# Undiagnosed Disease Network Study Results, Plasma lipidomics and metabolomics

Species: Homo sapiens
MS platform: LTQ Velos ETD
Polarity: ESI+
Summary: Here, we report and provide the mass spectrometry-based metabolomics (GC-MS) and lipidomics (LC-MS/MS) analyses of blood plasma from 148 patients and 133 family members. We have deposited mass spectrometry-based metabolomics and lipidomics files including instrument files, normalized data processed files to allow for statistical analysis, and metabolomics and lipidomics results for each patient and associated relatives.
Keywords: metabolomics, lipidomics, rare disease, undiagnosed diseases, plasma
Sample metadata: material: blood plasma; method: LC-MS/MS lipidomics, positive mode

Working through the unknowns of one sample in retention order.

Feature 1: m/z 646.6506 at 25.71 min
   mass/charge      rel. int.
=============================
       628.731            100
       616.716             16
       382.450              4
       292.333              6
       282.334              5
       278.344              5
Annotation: The ion is C43H84NO2+. A better scan would help confirm this. Some main peaks are unassigned, so the spectrum may be mixed.

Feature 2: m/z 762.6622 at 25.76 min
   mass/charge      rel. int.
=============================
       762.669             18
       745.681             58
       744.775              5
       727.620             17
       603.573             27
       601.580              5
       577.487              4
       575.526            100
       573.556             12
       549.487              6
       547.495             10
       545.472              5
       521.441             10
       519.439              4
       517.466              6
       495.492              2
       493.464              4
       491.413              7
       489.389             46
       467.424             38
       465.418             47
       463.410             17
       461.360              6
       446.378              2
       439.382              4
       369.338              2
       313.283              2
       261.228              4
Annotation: Ion formula probably C47H88NO6+.

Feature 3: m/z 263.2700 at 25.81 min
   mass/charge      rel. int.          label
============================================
       146.154              2
       132.139            100     C7H18NO+
       104.992              3
Annotation: Ion formula probably C14H35N2O2+. Confidence 0.74.

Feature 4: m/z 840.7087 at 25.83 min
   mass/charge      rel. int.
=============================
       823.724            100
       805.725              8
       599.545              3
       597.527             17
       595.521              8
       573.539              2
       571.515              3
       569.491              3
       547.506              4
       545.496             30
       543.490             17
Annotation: The ion is C53H94NO6+. A better scan would help confirm this. Some main peaks are unassigned, so the spectrum may be mixed.

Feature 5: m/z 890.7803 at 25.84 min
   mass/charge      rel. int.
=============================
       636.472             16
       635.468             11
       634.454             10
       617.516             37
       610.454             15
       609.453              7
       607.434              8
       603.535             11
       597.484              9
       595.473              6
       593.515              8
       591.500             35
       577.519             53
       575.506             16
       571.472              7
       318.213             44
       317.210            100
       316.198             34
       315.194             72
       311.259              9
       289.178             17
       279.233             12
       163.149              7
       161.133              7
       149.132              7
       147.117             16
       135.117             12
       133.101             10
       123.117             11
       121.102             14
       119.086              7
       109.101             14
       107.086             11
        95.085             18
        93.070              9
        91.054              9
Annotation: Ion formula probably C55H104NO7+.

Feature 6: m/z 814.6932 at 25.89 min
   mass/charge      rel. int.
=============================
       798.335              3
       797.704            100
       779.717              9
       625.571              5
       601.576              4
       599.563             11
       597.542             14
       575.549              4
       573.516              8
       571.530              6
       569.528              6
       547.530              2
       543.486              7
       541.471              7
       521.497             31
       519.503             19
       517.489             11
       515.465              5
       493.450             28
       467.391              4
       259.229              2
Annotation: Ion formula probably C51H92NO6+. A better scan would help confirm this.

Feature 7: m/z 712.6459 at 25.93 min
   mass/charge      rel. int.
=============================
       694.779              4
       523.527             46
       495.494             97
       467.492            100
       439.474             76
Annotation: Ion formula probably C43H86NO6+. A better scan would help confirm this.

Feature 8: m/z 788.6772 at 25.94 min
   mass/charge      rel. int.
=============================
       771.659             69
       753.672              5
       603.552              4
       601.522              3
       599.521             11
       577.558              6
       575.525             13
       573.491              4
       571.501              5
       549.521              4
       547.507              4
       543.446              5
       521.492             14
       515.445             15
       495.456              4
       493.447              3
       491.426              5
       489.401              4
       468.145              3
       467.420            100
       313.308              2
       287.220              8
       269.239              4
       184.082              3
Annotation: Ion formula probably C49H90NO6+.

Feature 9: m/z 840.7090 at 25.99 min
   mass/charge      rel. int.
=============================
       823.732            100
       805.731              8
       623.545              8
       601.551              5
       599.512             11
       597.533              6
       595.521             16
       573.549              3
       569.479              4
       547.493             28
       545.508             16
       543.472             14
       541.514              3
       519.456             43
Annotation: Ion formula probably C53H94NO6+.

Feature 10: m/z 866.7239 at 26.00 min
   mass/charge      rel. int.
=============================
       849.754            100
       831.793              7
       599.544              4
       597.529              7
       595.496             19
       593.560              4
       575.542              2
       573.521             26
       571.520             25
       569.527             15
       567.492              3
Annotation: Ion formula probably C55H96NO6+. Some main peaks are unassigned, so the spectrum may be mixed.

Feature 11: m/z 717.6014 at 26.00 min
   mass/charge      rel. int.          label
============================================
       700.555              5
       699.498              6
       573.533             22
       545.504             58
       523.521              9
       517.454             47
       495.527              6
       489.429             73
       467.517              7     C32H67O+
       461.386            100    C26H53O6+
       439.417             13    C28H55O3+
       433.365             10  C26H50NaO3+
Annotation: C43H82NaO6+; most likely C43H82O6 as [M+Na]+. No structure assigned. Likely class: Glycerolipids. A better scan would help confirm this. Confidence 0.92.

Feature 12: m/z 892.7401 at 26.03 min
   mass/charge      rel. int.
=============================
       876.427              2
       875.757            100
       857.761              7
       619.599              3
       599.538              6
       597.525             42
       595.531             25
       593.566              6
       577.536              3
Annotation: Ion formula probably C57H98NO6+. A better scan would help confirm this. Some main peaks are unassigned, so the spectrum may be mixed.

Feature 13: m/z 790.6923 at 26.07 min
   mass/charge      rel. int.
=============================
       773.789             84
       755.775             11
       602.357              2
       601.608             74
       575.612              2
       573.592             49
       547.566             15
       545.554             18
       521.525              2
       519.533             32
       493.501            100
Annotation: The ion is C49H92NO6+. A better scan would help confirm this.

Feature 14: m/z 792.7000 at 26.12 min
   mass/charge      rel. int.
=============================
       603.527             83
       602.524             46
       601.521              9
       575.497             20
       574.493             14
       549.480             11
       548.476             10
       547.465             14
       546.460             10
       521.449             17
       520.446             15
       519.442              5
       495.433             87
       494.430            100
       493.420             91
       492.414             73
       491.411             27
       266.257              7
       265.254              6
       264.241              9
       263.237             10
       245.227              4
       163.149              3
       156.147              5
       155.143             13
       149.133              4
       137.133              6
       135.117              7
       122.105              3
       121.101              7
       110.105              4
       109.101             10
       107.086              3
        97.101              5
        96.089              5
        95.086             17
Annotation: Ion formula probably C49H92NO6+. What was isolated is the M+2 isotope of that ion.

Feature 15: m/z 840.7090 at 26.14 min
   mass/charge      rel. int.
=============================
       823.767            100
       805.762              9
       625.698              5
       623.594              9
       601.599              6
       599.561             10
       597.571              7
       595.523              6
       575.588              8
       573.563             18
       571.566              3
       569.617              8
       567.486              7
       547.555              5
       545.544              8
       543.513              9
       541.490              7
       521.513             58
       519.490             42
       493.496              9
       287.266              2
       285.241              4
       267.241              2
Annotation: Ion formula probably C53H94NO6+.

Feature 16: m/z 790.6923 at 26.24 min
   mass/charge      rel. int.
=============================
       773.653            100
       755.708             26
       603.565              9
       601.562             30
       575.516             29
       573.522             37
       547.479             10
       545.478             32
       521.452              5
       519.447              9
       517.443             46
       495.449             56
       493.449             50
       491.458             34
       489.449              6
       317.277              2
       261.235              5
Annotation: The ion is C49H92NO6+. A better scan would help confirm this.
